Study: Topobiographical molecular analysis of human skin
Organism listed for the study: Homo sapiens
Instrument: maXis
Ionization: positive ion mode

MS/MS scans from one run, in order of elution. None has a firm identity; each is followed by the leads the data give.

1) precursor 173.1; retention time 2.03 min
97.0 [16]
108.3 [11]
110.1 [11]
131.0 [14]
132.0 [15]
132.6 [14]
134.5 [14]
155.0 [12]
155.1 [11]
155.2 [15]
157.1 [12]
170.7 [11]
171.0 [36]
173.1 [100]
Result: Best ion formula, uncertain: C8H13O4+. Another ion of the same compound would help confirm this.

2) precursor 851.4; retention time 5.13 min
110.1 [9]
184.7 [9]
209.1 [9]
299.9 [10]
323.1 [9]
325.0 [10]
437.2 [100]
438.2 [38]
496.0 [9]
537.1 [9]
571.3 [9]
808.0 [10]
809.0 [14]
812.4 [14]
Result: Best ion formula, uncertain: C48H60NaO12+. A better scan would help confirm this.

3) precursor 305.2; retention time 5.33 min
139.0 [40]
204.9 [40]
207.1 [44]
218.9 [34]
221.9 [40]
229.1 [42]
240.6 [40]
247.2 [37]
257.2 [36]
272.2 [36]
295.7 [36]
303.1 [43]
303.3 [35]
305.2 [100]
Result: Best ion formula, uncertain: C18H34NaO2+. Another ion of the same compound would help confirm this.

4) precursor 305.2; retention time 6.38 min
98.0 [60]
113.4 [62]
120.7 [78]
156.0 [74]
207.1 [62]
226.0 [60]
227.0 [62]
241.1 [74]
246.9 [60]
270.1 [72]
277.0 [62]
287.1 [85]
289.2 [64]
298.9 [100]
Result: Ion formula C18H34NaO2+; adduct and structure open. Another ion of the same compound would help confirm this.

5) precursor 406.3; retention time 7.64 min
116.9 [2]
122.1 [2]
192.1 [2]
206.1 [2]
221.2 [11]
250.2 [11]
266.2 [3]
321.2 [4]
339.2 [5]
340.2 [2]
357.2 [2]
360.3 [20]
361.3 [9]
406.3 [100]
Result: Best ion formula, uncertain: C25H44NO3+. A better scan would help confirm this.

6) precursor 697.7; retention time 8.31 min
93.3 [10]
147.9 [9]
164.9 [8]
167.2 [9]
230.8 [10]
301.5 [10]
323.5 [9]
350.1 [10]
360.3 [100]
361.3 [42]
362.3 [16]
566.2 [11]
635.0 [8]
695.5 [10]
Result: Ion formula C44H86N2NaO2+; adduct and structure open. Another ion of the same compound would help confirm this.

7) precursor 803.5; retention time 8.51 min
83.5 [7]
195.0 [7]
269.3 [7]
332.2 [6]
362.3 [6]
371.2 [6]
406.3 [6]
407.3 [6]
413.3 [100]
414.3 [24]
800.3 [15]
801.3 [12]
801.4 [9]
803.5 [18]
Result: Best ion formula, uncertain: C48H76NaO8+. A better scan would help confirm this.

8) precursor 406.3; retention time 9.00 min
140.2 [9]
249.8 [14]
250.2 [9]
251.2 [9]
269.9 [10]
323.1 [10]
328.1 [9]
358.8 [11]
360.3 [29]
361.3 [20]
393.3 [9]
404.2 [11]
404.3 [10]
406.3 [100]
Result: Best ion formula, uncertain: C25H44NO3+. The call may need more than this one scan.
